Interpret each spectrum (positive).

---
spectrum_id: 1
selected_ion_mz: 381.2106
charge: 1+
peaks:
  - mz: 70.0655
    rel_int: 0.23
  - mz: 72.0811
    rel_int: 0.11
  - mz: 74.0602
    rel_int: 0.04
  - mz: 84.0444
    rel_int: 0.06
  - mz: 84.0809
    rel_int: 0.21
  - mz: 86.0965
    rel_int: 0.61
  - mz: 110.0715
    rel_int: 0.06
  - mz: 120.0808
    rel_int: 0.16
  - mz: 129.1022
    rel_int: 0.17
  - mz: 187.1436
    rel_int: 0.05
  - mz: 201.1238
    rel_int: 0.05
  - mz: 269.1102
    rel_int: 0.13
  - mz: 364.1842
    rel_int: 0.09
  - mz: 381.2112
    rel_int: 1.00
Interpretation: Tentative composition C16H30N4NaO5+. This ion alone may not settle the call. Estimated probability 0.62. Retention 2.8 min.
Assigned peaks: 381.2112: precursor; 364.1842: C16H27N3NaO5+ loss of NH3; 269.1102: C10H18N2NaO5+; 201.1238: C9H17N2O3+; 187.1436: C9H19N2O2+; 129.1022: C6H13N2O+; 120.0808: C8H10N+; 110.0715: C5H8N3+; 86.0965: C5H12N+; 84.0809: C5H10N+; 84.0444: C4H6NO+; 74.0602: C3H8NO+; 72.0811: C4H10N+; 70.0655: C4H8N+

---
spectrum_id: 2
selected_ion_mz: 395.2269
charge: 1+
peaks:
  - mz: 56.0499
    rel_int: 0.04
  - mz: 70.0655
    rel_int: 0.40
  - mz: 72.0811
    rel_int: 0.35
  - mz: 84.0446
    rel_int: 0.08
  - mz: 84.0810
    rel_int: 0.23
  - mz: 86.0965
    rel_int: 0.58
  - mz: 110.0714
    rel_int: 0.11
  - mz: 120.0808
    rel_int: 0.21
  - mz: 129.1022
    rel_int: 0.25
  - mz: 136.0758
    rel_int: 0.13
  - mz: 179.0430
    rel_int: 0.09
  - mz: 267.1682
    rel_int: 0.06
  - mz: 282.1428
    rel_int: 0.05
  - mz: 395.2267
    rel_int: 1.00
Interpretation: Tentative composition C17H32N4NaO5+. Estimated probability 0.52. Retention 2.8 min.
Assigned peaks: 395.2267: precursor; 282.1428: C11H21N3NaO4+; 267.1682: C12H24N2NaO3+; 179.0430: C6H8N2NaO3+; 136.0758: C8H10NO+; 129.1022: C6H13N2O+; 120.0808: C8H10N+; 110.0714: C5H8N3+; 86.0965: C5H12N+; 84.0810: C5H10N+; 84.0446: C4H6NO+; 72.0811: C4H10N+; 70.0655: C4H8N+; 56.0499: C3H6N+

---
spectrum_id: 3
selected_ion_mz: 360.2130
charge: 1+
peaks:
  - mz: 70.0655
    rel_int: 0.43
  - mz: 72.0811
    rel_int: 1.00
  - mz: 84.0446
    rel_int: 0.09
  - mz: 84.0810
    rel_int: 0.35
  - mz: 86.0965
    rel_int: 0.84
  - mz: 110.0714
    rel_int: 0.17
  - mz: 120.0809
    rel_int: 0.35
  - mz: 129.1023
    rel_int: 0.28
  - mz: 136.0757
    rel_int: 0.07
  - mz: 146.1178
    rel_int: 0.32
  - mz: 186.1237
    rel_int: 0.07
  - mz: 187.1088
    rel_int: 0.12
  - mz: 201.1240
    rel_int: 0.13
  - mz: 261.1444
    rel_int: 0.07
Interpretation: Ion C16H30N3O6+, likely [M+H]+ of C16H29N3O6; structure open. Estimated probability 0.80. Retention 2.9 min.
Possible structures for C16H29N3O6 [M+H]+ (probability): 7% Leu-Val-Glu, CC(C)CC(N)C(=O)NC(C(=O)NC(CCC(=O)O)C(=O)O)C(C)C; 7% Val-Leu-Glu, CC(C)CC(NC(=O)C(N)C(C)C)C(=O)NC(CCC(=O)O)C(=O)O; 5% Val-Glu-Ile, CCC(C)C(NC(=O)C(CCC(=O)O)NC(=O)C(N)C(C)C)C(=O)O; 3% COC(=O)C(CC(C)C)NC(=O)C(CC(=O)O)NC(=O)C(N)C(C)C (in silico); 78% other
Assigned peaks: 261.1444: C11H21N2O5+ loss of C5H9NO; 201.1240: C9H17N2O3+; 186.1237: C8H16N3O2+; 146.1178: C7H16NO2+; 136.0757: C8H10NO+; 129.1023: C6H13N2O+; 120.0809: C8H10N+; 110.0714: C5H8N3+; 86.0965: C5H12N+; 84.0810: C5H10N+; 84.0446: C4H6NO+; 72.0811: C4H10N+; 70.0655: C4H8N+

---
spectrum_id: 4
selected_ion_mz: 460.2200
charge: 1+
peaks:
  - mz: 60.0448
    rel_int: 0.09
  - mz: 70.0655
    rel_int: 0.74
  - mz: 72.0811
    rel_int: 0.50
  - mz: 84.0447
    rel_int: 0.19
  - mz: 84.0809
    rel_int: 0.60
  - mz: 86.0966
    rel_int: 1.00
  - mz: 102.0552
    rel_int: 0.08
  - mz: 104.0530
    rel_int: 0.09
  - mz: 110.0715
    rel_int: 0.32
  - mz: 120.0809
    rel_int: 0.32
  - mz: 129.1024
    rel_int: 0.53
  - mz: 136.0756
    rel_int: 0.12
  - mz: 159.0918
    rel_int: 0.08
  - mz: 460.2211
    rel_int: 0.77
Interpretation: Ion C25H31N3NaO4+, likely [M+Na]+ of C25H31N3O4; structure open. Estimated probability 0.75. Retention 3.0 min.
Possible structures for C25H31N3O4 [M+Na]+ (probability): 14% Dicoumaroyl Spermidine, O=C(C=Cc1ccc(O)cc1)NCCCCNCCCNC(=O)C=Cc1ccc(O)cc1; 13% O=C1CC(c2ccc(O)cc2)NCCCN(C(=O)C=Cc2ccc(O)cc2)CCCCN1; 8% Lunarine, O=C1CCC23C=CC(=O)NCCCCNCCCNC(=O)C=Cc4ccc(c2c4)OC3C1; 65% other
Assigned peaks: 460.2211: precursor; 159.0918: C10H11N2+; 136.0756: C8H10NO+; 129.1024: C6H13N2O+; 120.0809: C8H10N+; 110.0715: C5H8N3+; 102.0552: C4H8NO2+; 86.0966: C5H12N+; 84.0809: C5H10N+; 84.0447: C4H6NO+; 72.0811: C4H10N+; 70.0655: C4H8N+; 60.0448: C2H6NO+

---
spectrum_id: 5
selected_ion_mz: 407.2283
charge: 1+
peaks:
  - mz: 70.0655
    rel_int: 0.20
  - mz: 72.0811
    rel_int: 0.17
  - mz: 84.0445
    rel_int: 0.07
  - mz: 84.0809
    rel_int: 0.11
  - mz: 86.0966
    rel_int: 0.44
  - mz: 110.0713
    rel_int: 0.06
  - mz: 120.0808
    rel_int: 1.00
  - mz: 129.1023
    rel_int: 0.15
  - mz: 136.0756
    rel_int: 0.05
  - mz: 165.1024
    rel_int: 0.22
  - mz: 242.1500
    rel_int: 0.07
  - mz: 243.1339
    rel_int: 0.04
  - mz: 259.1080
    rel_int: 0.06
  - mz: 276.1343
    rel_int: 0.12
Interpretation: Ion C20H31N4O5+, likely [M+H]+ of C20H30N4O5; structure open. Likely class: Polypeptides. Estimated probability 0.98. Retention 3.0 min.
Possible structures for C20H30N4O5 [M+H]+ (probability): 15% Gln-Phe-Ile, CCC(C)C(NC(=O)C(Cc1ccccc1)NC(=O)C(N)CCC(N)=O)C(=O)O; 85% other
Assigned peaks: 276.1343: C14H18N3O3+; 259.1080: C14H15N2O3+; 243.1339: C11H19N2O4+; 242.1500: C11H20N3O3+; 165.1024: C9H13N2O+; 136.0756: C8H10NO+; 129.1023: C6H13N2O+; 120.0808: C8H10N+; 110.0713: C5H8N3+; 86.0966: C5H12N+; 84.0809: C5H10N+; 84.0445: C4H6NO+; 72.0811: C4H10N+; 70.0655: C4H8N+

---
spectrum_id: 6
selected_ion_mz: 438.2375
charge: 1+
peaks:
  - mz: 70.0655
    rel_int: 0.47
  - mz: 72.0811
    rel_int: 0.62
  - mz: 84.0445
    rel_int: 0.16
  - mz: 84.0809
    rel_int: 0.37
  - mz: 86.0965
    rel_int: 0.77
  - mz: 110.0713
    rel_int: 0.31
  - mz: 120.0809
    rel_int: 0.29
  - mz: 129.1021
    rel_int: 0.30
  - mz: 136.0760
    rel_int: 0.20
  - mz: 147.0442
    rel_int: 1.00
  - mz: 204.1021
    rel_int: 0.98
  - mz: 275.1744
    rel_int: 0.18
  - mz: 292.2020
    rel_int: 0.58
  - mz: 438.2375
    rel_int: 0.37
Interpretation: Tentatively Dicoumaroyl Spermidine, O=C(C=Cc1ccc(O)cc1)NCCCCNCCCNC(=O)C=Cc1ccc(O)cc1 (C25H31N3O4, [M+H]+). Estimated probability 0.66. Retention 3.0 min.
Possible structures for C25H31N3O4 [M+H]+ (probability): 66% Dicoumaroyl Spermidine, O=C(C=Cc1ccc(O)cc1)NCCCCNCCCNC(=O)C=Cc1ccc(O)cc1; 5% O=C1CC(c2ccc(O)cc2)NCCCN(C(=O)C=Cc2ccc(O)cc2)CCCCN1; 3% NCCCNCCCCN(C(=O)C=Cc1ccc(O)cc1)C(=O)C=Cc1ccc(O)cc1; 26% other
Assigned peaks: 438.2375: precursor; 292.2020: C16H26N3O2+; 275.1744: C16H23N2O2+; 204.1021: C12H14NO2+; 147.0442: C9H7O2+; 136.0760: C8H10NO+; 129.1021: C6H13N2O+; 120.0809: C8H10N+; 110.0713: C5H8N3+; 86.0965: C5H12N+; 84.0809: C5H10N+; 84.0445: C4H6NO+; 72.0811: C4H10N+; 70.0655: C4H8N+

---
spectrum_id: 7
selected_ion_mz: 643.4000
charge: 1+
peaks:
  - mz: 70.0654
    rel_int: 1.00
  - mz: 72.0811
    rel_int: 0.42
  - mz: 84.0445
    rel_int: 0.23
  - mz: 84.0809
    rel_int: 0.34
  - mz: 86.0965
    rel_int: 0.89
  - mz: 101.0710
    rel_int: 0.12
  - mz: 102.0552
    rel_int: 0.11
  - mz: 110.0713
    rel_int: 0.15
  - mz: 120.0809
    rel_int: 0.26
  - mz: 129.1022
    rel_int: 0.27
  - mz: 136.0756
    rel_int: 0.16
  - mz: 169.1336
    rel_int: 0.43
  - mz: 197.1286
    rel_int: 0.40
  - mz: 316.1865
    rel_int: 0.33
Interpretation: Fragments with one fitting formula: 169.1336 C9H17N2O+, 136.0756 C8H10NO+, 129.1022 C6H13N2O+, 120.0809 C8H10N+, 110.0713 C5H8N3+, 102.0552 C4H8NO2+, 101.0710 C4H9N2O+, 86.0965 C5H12N+, 84.0809 C5H10N+, 84.0445 C4H6NO+, 72.0811 C4H10N+, 70.0654 C4H8N+. Retention 3.0 min.

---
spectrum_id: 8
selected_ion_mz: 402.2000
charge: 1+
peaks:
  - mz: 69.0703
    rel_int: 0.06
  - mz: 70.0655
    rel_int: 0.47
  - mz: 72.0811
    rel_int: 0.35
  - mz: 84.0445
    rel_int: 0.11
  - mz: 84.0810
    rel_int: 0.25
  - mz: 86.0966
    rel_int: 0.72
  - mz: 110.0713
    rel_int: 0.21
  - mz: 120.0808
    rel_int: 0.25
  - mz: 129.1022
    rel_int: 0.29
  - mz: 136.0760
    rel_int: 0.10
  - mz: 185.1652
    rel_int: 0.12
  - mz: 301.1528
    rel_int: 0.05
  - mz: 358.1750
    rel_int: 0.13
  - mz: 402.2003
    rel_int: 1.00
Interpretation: Ion C19H29N3NaO5+, likely [M+Na]+ of C19H29N3O5; structure open. This ion alone may not settle the call. Estimated probability 0.83. Retention 3.0 min.
Assigned peaks: 402.2003: precursor; 301.1528: C15H22N2NaO3+; 185.1652: C10H21N2O+; 136.0760: C8H10NO+; 129.1022: C6H13N2O+; 120.0808: C8H10N+; 110.0713: C5H8N3+; 86.0966: C5H12N+; 84.0810: C5H10N+; 84.0445: C4H6NO+; 72.0811: C4H10N+; 70.0655: C4H8N+; 69.0703: C5H9+

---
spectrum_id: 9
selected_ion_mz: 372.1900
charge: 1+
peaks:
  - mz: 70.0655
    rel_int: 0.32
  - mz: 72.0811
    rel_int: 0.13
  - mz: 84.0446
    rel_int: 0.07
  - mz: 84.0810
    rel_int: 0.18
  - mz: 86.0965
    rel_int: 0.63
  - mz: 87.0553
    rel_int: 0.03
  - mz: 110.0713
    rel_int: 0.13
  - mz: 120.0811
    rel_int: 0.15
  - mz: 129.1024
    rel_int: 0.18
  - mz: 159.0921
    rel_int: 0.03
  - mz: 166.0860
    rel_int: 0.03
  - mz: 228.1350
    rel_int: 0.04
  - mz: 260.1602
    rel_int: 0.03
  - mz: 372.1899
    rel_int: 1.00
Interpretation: Ion C18H27N3NaO4+, likely [M+Na]+ of C18H27N3O4; structure open. This ion alone may not settle the call. Estimated probability 0.81. Retention 3.1 min.
Assigned peaks: 372.1899: precursor; 260.1602: C11H22N3O4+; 166.0860: C9H12NO2+; 159.0921: C10H11N2+; 129.1024: C6H13N2O+; 120.0811: C8H10N+; 110.0713: C5H8N3+; 87.0553: C3H7N2O+; 86.0965: C5H12N+; 84.0810: C5H10N+; 84.0446: C4H6NO+; 72.0811: C4H10N+; 70.0655: C4H8N+

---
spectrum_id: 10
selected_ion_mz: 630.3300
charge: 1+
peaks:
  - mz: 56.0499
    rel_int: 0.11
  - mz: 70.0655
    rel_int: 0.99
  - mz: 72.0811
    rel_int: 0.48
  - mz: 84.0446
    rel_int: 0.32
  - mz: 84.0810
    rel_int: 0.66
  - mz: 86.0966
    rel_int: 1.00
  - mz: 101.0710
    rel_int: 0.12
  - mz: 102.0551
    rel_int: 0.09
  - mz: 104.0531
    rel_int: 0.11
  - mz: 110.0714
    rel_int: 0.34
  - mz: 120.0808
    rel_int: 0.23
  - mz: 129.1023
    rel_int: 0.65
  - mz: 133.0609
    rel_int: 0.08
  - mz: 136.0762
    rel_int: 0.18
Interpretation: Fragments with one fitting formula: 136.0762 C8H10NO+, 129.1023 C6H13N2O+, 120.0808 C8H10N+, 110.0714 C5H8N3+, 102.0551 C4H8NO2+, 101.0710 C4H9N2O+, 86.0966 C5H12N+, 84.0810 C5H10N+, 84.0446 C4H6NO+, 72.0811 C4H10N+, 70.0655 C4H8N+, 56.0499 C3H6N+. Retention 3.1 min.

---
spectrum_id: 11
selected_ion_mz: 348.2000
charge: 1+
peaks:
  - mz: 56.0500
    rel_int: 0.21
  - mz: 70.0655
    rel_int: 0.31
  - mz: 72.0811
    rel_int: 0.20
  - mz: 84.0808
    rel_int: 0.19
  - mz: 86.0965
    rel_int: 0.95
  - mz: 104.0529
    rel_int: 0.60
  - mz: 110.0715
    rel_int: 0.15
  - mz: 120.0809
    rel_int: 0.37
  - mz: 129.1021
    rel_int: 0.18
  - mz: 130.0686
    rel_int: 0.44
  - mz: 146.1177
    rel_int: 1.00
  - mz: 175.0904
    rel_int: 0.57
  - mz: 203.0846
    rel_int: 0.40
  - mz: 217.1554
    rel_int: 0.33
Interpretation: Fragments with one fitting formula: 146.1177 C7H16NO2+, 120.0809 C8H10N+, 110.0715 C5H8N3+, 86.0965 C5H12N+, 84.0808 C5H10N+, 72.0811 C4H10N+, 70.0655 C4H8N+, 56.0500 C3H6N+. Ranked ion formulas (unconfirmed): C20H30NO2S+ (score 0.18, explains 68%). Retention 3.1 min.

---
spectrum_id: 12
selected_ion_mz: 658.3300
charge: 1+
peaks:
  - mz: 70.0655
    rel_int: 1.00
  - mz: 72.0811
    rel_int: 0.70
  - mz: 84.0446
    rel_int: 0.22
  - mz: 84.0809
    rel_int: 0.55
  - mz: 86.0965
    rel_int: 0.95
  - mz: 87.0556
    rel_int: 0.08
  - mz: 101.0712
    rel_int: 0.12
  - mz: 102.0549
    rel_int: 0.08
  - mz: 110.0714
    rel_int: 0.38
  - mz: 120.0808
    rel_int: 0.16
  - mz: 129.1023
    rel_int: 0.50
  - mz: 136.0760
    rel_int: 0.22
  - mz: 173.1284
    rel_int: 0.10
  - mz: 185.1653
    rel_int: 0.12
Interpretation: Fragments with one fitting formula: 173.1284 C8H17N2O2+, 136.0760 C8H10NO+, 129.1023 C6H13N2O+, 120.0808 C8H10N+, 110.0714 C5H8N3+, 102.0549 C4H8NO2+, 101.0712 C4H9N2O+, 87.0556 C3H7N2O+, 86.0965 C5H12N+, 84.0809 C5H10N+, 84.0446 C4H6NO+, 72.0811 C4H10N+, 70.0655 C4H8N+. Retention 3.1 min.

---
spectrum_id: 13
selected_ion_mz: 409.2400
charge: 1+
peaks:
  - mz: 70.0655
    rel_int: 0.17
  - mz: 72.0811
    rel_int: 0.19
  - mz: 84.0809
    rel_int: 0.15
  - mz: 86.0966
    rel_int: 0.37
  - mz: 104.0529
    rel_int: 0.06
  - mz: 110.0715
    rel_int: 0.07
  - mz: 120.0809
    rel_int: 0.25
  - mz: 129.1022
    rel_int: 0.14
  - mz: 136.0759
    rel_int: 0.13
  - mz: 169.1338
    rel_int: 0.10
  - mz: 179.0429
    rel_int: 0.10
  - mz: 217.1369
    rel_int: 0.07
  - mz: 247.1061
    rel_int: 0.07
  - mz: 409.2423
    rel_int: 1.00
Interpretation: Fragments with one fitting formula: 169.1338 C9H17N2O+, 136.0759 C8H10NO+, 129.1022 C6H13N2O+, 120.0809 C8H10N+, 110.0715 C5H8N3+, 86.0966 C5H12N+, 84.0809 C5H10N+, 72.0811 C4H10N+, 70.0655 C4H8N+. Retention 3.1 min.

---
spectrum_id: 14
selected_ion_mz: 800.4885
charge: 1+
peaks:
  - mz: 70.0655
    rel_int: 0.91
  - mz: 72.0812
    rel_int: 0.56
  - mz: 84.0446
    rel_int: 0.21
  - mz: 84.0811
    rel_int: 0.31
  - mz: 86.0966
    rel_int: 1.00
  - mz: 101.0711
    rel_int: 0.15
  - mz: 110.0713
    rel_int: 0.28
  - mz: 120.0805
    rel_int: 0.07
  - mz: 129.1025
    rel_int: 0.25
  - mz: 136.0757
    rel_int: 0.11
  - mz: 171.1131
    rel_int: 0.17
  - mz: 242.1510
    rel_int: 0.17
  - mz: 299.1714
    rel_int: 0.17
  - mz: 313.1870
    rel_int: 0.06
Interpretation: Fragments with one fitting formula: 171.1131 C8H15N2O2+, 136.0757 C8H10NO+, 129.1025 C6H13N2O+, 120.0805 C8H10N+, 110.0713 C5H8N3+, 101.0711 C4H9N2O+, 86.0966 C5H12N+, 84.0811 C5H10N+, 84.0446 C4H6NO+, 72.0812 C4H10N+, 70.0655 C4H8N+. Retention 3.1 min.

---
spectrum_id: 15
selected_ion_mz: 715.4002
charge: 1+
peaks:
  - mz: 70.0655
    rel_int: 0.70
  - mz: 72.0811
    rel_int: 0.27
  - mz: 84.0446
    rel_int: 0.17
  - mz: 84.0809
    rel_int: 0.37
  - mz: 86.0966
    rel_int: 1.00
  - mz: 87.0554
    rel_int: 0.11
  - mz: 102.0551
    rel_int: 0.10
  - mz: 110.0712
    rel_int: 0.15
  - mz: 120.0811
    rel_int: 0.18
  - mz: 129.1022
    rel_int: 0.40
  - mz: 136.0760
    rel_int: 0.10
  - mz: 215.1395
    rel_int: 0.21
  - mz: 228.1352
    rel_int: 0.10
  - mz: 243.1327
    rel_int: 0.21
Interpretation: Fragments with one fitting formula: 136.0760 C8H10NO+, 129.1022 C6H13N2O+, 120.0811 C8H10N+, 110.0712 C5H8N3+, 102.0551 C4H8NO2+, 87.0554 C3H7N2O+, 86.0966 C5H12N+, 84.0809 C5H10N+, 84.0446 C4H6NO+, 72.0811 C4H10N+, 70.0655 C4H8N+. Retention 3.1 min.

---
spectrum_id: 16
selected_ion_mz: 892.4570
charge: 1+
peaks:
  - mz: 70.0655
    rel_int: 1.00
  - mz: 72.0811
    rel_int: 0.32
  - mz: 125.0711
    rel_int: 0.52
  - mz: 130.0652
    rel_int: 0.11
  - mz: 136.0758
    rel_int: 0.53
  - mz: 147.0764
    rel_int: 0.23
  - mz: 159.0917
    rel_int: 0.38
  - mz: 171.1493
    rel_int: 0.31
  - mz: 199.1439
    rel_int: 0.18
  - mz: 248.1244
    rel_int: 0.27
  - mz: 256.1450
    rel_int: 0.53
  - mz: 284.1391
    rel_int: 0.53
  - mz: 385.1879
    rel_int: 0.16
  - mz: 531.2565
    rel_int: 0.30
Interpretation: Likely CC(C)C(N)C(=O)NC(C(=O)NC(Cc1ccc(O)cc1)C(=O)N1CCCC1C(=O)NC(Cc1c[nH]c2ccccc12)C(=O)NC(C(=O)NC(CCC(N)=O)C(=O)O)C(C)O)C(C)C or a close isomer (C44H61N9O11, [M+H]+). Likely class: Polypeptides. Estimated probability 0.77. Retention 3.2 min.
Possible structures for C44H61N9O11 [M+H]+ (probability): 77% CC(C)C(N)C(=O)NC(C(=O)NC(Cc1ccc(O)cc1)C(=O)N1CCCC1C(=O)NC(Cc1c[nH]c2ccccc12)C(=O)NC(C(=O)NC(CCC(N)=O)C(=O)O)C(C)O)C(C)C; 23% other
Assigned peaks: 284.1391: C16H18N3O2+; 256.1450: C15H18N3O+; 248.1244: C9H18N3O5+; 199.1439: C10H19N2O2+; 171.1493: C9H19N2O+; 159.0917: C10H11N2+; 147.0764: C5H11N2O3+; 136.0758: C8H10NO+; 130.0652: C9H8N+; 125.0711: C6H9N2O+; 72.0811: C4H10N+; 70.0655: C4H8N+

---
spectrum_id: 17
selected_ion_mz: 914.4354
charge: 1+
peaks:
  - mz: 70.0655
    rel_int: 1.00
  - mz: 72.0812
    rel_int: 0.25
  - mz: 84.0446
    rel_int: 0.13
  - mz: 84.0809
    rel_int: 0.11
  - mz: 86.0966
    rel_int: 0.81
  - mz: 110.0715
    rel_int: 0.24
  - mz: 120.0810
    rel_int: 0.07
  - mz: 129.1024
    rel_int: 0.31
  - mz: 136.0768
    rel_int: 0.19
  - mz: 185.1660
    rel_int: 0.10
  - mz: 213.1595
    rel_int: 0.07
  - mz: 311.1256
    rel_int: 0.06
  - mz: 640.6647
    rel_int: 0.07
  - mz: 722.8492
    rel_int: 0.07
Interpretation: Likely CC(C)C(N)C(=O)NC(C(=O)NC(Cc1ccc(O)cc1)C(=O)N1CCCC1C(=O)NC(Cc1c[nH]c2ccccc12)C(=O)NC(C(=O)NC(CCC(N)=O)C(=O)O)C(C)O)C(C)C or a close isomer (C44H61N9O11, [M+Na]+). This ion alone may not settle the call. Estimated probability 0.71. Retention 3.2 min.
Assigned peaks: 213.1595: C11H21N2O2+; 129.1024: C6H13N2O+; 120.0810: C8H10N+; 110.0715: C5H8N3+; 86.0966: C5H12N+; 84.0809: C5H10N+; 84.0446: C4H6NO+; 72.0812: C4H10N+; 70.0655: C4H8N+

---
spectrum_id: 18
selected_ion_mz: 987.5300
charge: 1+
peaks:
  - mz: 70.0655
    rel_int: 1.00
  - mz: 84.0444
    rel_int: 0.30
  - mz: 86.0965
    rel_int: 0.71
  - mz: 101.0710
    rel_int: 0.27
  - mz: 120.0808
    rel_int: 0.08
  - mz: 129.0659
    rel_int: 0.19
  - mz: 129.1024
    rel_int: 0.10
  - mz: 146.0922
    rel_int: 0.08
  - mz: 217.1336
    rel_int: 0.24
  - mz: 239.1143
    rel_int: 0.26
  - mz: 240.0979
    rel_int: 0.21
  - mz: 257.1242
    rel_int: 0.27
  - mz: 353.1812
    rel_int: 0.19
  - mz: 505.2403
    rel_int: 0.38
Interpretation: Tentative composition C45H71N12O13+. This ion alone may not settle the call. Estimated probability 0.57. Retention 3.2 min.
Assigned peaks: 240.0979: C10H14N3O4+; 239.1143: C10H15N4O3+; 217.1336: C13H17N2O+; 146.0922: C5H12N3O2+; 129.1024: C6H13N2O+; 129.0659: C5H9N2O2+; 120.0808: C8H10N+; 101.0710: C4H9N2O+; 86.0965: C5H12N+; 84.0444: C4H6NO+; 70.0655: C4H8N+

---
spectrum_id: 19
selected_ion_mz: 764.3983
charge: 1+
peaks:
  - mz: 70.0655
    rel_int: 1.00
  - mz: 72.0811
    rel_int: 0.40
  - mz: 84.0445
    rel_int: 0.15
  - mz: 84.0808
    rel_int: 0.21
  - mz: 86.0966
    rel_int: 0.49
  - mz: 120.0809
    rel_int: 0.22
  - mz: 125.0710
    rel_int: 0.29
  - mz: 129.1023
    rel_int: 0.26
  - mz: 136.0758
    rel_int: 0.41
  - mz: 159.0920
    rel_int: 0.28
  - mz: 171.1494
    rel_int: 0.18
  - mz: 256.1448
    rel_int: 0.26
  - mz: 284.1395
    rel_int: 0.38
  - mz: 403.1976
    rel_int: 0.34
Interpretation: Likely CC(C)C(N)C(=O)NC(C(=O)NC(Cc1ccc(O)cc1)C(=O)N1CCCC1C(=O)NC(Cc1c[nH]c2ccccc12)C(=O)NC(C(=O)O)C(C)O)C(C)C or a close isomer (C39H53N7O9, [M+H]+). Likely class: Polypeptides. Estimated probability 0.76. Retention 3.3 min.
Possible structures for C39H53N7O9 [M+H]+ (probability): 76% CC(C)C(N)C(=O)NC(C(=O)NC(Cc1ccc(O)cc1)C(=O)N1CCCC1C(=O)NC(Cc1c[nH]c2ccccc12)C(=O)NC(C(=O)O)C(C)O)C(C)C; 24% other
Assigned peaks: 284.1395: C16H18N3O2+; 256.1448: C15H18N3O+; 171.1494: C9H19N2O+; 159.0920: C10H11N2+; 136.0758: C8H10NO+; 129.1023: C6H13N2O+; 125.0710: C6H9N2O+; 120.0809: C8H10N+; 86.0966: C5H12N+; 84.0808: C5H10N+; 84.0445: C4H6NO+; 72.0811: C4H10N+; 70.0655: C4H8N+

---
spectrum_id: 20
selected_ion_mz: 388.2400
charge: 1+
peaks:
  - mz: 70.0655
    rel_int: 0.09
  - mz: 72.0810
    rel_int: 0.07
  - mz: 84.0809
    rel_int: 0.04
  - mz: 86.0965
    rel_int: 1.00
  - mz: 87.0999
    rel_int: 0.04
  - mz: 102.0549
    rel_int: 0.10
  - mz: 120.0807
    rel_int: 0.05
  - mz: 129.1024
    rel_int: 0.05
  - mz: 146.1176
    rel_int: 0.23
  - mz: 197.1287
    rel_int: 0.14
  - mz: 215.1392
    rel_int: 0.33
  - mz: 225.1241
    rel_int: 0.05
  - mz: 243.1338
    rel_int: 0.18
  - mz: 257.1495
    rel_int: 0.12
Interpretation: Fragments with one fitting formula: 146.1176 C7H16NO2+, 129.1024 C6H13N2O+, 102.0549 C4H8NO2+, 86.0965 C5H12N+, 72.0810 C4H10N+, 70.0655 C4H8N+. Retention 3.3 min.

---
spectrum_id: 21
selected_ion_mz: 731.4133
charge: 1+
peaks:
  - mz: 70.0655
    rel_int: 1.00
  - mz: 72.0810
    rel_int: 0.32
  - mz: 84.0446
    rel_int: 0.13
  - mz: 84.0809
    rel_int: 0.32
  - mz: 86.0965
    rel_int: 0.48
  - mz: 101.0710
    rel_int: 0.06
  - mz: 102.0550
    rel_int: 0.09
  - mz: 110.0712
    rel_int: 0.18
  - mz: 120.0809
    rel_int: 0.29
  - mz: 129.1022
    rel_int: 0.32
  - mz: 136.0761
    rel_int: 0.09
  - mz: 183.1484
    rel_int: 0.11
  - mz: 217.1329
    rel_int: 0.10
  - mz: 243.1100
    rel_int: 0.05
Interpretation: Fragments with one fitting formula: 136.0761 C8H10NO+, 129.1022 C6H13N2O+, 120.0809 C8H10N+, 110.0712 C5H8N3+, 102.0550 C4H8NO2+, 101.0710 C4H9N2O+, 86.0965 C5H12N+, 84.0809 C5H10N+, 84.0446 C4H6NO+, 72.0810 C4H10N+, 70.0655 C4H8N+. Retention 3.3 min.

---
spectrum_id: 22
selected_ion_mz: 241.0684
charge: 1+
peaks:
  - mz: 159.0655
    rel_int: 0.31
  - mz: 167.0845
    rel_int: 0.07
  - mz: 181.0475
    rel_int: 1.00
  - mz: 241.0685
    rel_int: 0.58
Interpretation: Tentatively triacetin, CC(=O)OCC(COC(C)=O)OC(C)=O (C9H14O6, [M+Na]+). Estimated probability 0.66. Retention 3.4 min.
Possible structures for C9H14O6 [M+Na]+ (probability): 66% triacetin, CC(=O)OCC(COC(C)=O)OC(C)=O; 4% dimethyl 3-acetyloxypentanedioate, COC(=O)CC(CC(=O)OC)OC(C)=O; 30% other
Assigned peaks: 241.0685: precursor; 181.0475: C7H10NaO4+ loss of C2H4O2; 159.0655: C7H11O4+ loss of C2H3NaO2

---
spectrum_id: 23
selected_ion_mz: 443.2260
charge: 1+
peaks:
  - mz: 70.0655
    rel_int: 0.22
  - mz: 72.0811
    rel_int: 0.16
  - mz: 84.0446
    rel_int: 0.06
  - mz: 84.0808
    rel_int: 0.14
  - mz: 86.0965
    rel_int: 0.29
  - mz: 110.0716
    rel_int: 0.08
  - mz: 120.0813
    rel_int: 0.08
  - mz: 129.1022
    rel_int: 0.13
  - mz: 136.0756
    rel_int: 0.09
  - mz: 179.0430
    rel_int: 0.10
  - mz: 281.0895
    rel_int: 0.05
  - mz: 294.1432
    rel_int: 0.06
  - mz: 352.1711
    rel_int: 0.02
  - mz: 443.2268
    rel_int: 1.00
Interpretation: Fragments with one fitting formula: 136.0756 C8H10NO+, 129.1022 C6H13N2O+, 120.0813 C8H10N+, 86.0965 C5H12N+, 84.0808 C5H10N+, 84.0446 C4H6NO+, 72.0811 C4H10N+, 70.0655 C4H8N+. Retention 3.4 min.

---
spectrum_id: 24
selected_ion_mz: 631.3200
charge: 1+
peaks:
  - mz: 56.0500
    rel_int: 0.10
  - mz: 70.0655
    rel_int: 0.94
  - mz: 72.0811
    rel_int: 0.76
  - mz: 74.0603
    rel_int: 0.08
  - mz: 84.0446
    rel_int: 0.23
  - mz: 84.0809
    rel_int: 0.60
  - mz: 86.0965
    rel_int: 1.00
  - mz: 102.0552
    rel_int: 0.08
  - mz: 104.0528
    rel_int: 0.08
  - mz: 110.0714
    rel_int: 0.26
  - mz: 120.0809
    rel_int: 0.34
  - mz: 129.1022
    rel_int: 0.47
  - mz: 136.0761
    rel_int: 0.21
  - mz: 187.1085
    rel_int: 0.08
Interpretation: Fragments with one fitting formula: 136.0761 C8H10NO+, 129.1022 C6H13N2O+, 120.0809 C8H10N+, 110.0714 C5H8N3+, 102.0552 C4H8NO2+, 86.0965 C5H12N+, 84.0809 C5H10N+, 84.0446 C4H6NO+, 74.0603 C3H8NO+, 72.0811 C4H10N+, 70.0655 C4H8N+, 56.0500 C3H6N+. Retention 3.4 min.

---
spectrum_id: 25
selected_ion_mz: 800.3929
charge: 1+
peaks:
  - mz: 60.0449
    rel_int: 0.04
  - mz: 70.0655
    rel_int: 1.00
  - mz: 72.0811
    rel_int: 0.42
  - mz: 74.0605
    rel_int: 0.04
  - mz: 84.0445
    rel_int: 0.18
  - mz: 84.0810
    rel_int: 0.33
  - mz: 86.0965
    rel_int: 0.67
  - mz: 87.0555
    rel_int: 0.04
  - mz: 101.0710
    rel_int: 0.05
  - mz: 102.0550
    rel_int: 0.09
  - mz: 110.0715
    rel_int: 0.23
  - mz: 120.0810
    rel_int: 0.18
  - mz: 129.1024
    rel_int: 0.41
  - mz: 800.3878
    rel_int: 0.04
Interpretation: Fragments with one fitting formula: 129.1024 C6H13N2O+, 120.0810 C8H10N+, 110.0715 C5H8N3+, 102.0550 C4H8NO2+, 86.0965 C5H12N+, 84.0810 C5H10N+, 84.0445 C4H6NO+, 72.0811 C4H10N+, 70.0655 C4H8N+. Retention 3.5 min.

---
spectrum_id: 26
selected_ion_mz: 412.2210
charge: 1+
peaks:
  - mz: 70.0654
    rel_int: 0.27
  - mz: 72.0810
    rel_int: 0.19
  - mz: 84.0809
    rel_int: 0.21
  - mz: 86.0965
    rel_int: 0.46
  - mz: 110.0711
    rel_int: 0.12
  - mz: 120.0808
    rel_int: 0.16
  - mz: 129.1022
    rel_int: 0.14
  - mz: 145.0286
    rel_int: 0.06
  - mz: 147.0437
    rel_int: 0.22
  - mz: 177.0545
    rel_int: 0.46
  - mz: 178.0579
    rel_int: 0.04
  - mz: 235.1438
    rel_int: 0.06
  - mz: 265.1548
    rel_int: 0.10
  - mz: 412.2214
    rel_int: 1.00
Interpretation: Ion C23H30N3O4+, likely [M+H]+ of C23H29N3O4; structure open. A better scan would help confirm this. Estimated probability 0.77. Retention 3.5 min.
Assigned peaks: 412.2214: precursor; 265.1548: C14H21N2O3+; 235.1438: C13H19N2O2+; 177.0545: C10H9O3+; 147.0437: C9H7O2+; 145.0286: C9H5O2+; 129.1022: C6H13N2O+; 120.0808: C8H10N+; 110.0711: C5H8N3+; 86.0965: C5H12N+; 84.0809: C5H10N+; 72.0810: C4H10N+; 70.0654: C4H8N+

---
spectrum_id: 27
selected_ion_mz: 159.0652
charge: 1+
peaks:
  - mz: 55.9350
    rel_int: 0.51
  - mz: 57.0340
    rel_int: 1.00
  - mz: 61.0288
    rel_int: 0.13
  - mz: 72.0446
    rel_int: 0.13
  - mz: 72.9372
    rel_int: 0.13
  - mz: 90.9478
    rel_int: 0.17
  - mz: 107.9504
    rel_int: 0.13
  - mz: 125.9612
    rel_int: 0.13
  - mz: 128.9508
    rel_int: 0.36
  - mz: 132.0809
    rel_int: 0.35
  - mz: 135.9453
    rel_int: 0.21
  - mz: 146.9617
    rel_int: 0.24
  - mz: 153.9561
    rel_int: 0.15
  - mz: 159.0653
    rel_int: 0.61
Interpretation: Tentative composition C7H11O4+. Retention 3.5 min.

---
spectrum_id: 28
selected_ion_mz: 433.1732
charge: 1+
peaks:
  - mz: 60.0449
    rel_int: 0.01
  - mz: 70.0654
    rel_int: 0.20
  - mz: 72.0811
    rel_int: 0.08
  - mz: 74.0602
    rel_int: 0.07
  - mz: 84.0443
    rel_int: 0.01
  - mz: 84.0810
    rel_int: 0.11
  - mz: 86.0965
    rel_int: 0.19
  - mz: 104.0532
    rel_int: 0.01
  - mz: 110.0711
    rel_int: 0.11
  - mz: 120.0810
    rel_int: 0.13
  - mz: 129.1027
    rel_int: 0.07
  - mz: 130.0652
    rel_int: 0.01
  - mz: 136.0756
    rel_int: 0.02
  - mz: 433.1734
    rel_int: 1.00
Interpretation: Tentative composition C23H26N2NaO5+. Estimated probability 0.70. Retention 3.5 min.
Assigned peaks: 433.1734: precursor; 136.0756: C8H10NO+; 130.0652: C9H8N+; 129.1027: C6H13N2O+; 120.0810: C8H10N+; 86.0965: C5H12N+; 84.0810: C5H10N+; 84.0443: C4H6NO+; 74.0602: C3H8NO+; 72.0811: C4H10N+; 70.0654: C4H8N+; 60.0449: C2H6NO+

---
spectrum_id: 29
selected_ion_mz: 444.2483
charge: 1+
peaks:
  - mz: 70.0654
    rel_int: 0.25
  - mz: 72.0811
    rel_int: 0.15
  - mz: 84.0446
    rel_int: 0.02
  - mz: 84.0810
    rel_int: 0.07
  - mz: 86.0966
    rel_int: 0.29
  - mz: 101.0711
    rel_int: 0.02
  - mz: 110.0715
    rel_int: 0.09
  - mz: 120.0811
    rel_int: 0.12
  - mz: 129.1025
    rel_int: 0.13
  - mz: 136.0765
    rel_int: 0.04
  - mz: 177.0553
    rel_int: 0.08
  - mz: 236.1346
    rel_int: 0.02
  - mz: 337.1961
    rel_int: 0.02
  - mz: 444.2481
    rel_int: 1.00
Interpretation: Tentative composition C24H34N3O5+. This ion alone may not settle the call. Estimated probability 0.79. Retention 3.6 min.
Assigned peaks: 444.2481: precursor; 177.0553: C10H9O3+; 136.0765: C8H10NO+; 129.1025: C6H13N2O+; 120.0811: C8H10N+; 110.0715: C5H8N3+; 101.0711: C4H9N2O+; 86.0966: C5H12N+; 84.0810: C5H10N+; 84.0446: C4H6NO+; 72.0811: C4H10N+; 70.0654: C4H8N+

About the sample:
Species: Mus musculus
MS platform: Q Exactive
Extract: methanol-water (1:1)
Method: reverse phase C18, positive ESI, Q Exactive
Material: stomach
Data set: ABX 3D Mouse Plates 1-16
Tags: 3DMouse
Repository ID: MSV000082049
